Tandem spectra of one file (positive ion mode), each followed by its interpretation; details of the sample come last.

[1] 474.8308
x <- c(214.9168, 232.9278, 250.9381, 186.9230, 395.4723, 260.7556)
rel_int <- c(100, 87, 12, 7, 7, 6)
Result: Likely inorganic or metal-containing ion. (p = 0.80). Observed at 1.2 min.

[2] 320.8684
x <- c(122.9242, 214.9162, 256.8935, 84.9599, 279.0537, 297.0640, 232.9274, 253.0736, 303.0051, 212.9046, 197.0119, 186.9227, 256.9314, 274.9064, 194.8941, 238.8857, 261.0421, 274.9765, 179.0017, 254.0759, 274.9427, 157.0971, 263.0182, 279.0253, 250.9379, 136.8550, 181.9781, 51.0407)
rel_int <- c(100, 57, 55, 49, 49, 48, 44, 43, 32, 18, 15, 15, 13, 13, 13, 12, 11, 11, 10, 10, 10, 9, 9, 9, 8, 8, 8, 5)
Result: Likely inorganic or metal-containing ion. (p = 0.80). Observed at 1.2 min.

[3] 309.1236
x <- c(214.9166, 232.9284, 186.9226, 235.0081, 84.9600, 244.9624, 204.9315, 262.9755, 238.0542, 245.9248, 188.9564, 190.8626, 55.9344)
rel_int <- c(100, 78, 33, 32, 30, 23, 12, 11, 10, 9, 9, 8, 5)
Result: Best ion formula, uncertain: C18H22KO2+. This ion alone may not settle the call. Much of the strong signal is not assigned to this ion. Observed at 1.3 min.

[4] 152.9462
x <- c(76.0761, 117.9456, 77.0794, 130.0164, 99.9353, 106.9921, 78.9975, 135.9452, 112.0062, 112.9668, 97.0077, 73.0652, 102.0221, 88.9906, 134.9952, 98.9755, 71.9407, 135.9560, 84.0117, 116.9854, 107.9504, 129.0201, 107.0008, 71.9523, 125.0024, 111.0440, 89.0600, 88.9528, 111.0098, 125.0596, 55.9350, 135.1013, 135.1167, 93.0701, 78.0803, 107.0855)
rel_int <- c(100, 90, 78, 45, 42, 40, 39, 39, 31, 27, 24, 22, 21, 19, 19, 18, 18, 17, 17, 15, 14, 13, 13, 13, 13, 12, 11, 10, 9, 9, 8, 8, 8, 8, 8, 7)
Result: Unassigned. Observed at 1.3 min.

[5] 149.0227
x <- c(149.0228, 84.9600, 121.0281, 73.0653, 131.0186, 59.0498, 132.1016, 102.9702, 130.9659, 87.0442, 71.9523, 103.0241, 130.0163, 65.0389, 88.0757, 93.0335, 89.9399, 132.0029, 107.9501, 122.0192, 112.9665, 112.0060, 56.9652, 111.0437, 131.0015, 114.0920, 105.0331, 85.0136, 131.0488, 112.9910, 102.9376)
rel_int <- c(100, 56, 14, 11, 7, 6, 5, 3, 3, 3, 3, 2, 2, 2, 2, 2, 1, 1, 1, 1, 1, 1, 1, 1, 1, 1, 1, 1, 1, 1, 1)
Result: Composition C8H5O3+; not identified further. Observed at 1.3 min.

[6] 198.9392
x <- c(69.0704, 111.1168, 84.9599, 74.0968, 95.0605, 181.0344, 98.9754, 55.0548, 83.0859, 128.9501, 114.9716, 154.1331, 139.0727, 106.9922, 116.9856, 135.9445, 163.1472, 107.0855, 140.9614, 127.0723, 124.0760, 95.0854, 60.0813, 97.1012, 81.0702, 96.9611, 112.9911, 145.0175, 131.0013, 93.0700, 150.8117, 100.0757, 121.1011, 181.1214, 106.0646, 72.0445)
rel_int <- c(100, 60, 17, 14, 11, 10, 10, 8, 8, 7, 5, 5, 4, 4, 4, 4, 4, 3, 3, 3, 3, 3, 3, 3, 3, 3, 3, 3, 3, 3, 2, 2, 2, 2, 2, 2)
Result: Unassigned. Observed at 1.3 min.

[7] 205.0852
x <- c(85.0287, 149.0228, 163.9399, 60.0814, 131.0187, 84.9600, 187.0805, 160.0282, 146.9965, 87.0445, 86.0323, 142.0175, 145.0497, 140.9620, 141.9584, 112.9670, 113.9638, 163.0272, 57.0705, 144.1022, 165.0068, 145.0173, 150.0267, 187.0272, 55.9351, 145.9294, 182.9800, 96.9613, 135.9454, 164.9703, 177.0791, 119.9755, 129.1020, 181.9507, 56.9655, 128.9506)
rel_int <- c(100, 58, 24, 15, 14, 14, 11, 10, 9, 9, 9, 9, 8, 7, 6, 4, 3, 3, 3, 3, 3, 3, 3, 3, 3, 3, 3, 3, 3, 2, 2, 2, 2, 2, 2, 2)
label <- c("C4H5O2+", "C8H5O3+", NA, NA, NA, NA, NA, NA, NA, "C4H7O2+", NA, NA, NA, NA, NA, NA, NA, NA, NA, NA, NA, NA, NA, NA, NA, NA, NA, NA, NA, NA, NA, NA, NA, NA, NA, NA)
Result: Best ion formula, uncertain: C12H13O3+. (p = 0.78). Observed at 1.3 min.
Possible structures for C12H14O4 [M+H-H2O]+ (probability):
Monobutyl phthalate, CCCCOC(=O)c1ccccc1C(=O)O: 0.26
Diethyl phthalate, CCOC(=O)c1ccccc1C(=O)OCC: 0.04
none of these: 0.70

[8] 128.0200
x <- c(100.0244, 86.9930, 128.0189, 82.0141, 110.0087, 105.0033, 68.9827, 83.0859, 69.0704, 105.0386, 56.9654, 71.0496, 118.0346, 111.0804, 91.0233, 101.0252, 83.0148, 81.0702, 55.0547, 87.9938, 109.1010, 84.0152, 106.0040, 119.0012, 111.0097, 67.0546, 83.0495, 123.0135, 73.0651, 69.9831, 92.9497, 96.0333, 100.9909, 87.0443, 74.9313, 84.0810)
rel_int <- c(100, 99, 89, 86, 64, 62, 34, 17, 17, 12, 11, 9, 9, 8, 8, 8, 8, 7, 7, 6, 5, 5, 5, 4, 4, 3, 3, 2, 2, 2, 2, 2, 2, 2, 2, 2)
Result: Probably not a sample metabolite as such: magnesium adduct ion, MgC3H6NO3+. (p = 0.56). Observed at 1.3 min.

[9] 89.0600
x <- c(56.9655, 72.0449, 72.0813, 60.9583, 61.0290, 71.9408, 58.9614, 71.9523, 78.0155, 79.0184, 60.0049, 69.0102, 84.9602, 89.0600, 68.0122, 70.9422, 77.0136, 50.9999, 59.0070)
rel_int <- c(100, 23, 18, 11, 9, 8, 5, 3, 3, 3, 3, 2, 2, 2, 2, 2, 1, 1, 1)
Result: By mass alone: 61.0290 C2H5O2+. Observed at 1.3 min.

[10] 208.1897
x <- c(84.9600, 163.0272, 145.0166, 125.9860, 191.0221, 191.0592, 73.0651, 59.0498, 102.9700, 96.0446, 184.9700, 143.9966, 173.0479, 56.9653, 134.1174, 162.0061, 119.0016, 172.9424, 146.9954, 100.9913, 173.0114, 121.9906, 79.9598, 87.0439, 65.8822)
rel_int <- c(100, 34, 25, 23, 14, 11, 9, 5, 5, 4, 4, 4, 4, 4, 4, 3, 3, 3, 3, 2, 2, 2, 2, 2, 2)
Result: Best ion formula, uncertain: C10H26NO3+. This scan alone may not settle the call. Much of the strong signal is not assigned to this ion. Observed at 1.3 min.

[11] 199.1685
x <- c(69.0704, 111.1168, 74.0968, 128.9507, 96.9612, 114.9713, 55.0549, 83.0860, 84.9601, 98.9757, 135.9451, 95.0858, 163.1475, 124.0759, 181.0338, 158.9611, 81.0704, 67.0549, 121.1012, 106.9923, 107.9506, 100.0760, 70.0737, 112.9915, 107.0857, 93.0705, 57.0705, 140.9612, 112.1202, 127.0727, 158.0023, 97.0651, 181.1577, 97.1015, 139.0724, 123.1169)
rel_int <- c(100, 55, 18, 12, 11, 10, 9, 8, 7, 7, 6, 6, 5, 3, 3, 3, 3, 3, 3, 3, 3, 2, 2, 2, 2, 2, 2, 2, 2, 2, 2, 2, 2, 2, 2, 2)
label <- c("C5H9+", "C8H15+", NA, NA, NA, NA, "C4H7+", "C6H11+", NA, NA, NA, "C7H11+", "C12H19+", NA, NA, NA, NA, NA, NA, NA, NA, NA, NA, NA, NA, NA, NA, NA, NA, NA, NA, NA, NA, NA, NA, NA)
Result: Ion C12H23O2+, likely [M+H]+ of C12H22O2; structure open. (p = 0.89). Observed at 1.3 min.

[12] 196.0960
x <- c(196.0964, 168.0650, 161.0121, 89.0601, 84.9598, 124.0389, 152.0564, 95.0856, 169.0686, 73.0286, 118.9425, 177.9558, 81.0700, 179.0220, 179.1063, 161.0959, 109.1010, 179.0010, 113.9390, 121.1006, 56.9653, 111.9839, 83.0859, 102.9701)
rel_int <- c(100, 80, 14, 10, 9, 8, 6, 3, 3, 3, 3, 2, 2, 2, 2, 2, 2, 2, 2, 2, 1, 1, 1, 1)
label <- c("precursor", "C8H10NO3+", NA, "C4H9O2+", NA, "C6H6NO2+", NA, NA, NA, NA, NA, NA, NA, NA, NA, NA, NA, NA, NA, NA, NA, NA, NA, NA)
Result: Ion C10H14NO3+, likely [M]+ of C10H14NO3; structure open. (p = 0.87). Observed at 1.4 min.
Possible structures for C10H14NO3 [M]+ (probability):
CCOC(=O)c1ccc[n+](CCO)c1 (in silico): 0.13
CCOC(=O)c1cc[n+](CCO)cc1 (in silico): 0.07
none of these: 0.80

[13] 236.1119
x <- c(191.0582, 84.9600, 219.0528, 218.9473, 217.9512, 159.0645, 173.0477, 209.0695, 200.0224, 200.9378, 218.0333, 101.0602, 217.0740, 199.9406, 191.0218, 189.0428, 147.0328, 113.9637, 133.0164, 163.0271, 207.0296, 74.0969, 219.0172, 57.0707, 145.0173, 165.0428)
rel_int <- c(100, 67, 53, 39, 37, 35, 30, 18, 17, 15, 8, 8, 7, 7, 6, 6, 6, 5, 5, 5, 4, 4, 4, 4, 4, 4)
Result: Ion C9H18NO6+, likely [M+NH4]+ of C9H14O6; structure open. Much of the strong signal is not assigned to this ion. Observed at 1.4 min.

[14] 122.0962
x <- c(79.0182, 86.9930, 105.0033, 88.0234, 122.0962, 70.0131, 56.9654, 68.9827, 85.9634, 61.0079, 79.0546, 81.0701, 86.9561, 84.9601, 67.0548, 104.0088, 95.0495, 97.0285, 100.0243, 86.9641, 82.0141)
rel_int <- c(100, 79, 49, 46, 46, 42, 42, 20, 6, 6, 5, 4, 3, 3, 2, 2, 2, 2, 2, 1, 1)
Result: Best ion formula, uncertain: C8H12N+. This scan alone may not settle the call. Much of the strong signal is not assigned to this ion. Observed at 1.4 min.

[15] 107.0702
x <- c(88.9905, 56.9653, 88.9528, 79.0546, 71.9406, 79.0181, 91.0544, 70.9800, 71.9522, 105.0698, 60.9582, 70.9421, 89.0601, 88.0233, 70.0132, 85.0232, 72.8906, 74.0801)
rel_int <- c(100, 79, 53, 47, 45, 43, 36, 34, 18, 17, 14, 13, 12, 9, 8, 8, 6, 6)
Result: Composition C4H11O3+; not identified further. This scan alone may not settle the call. Much of the strong signal is not assigned to this ion. Observed at 1.4 min.

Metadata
Listed for the study as a whole: Bacteria, Fungi
Acquired on: Q Exactive Plus
Material: building material coupon swab
Setting: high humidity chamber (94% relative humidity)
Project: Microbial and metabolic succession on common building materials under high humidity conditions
Tags: metabolomics, built environment
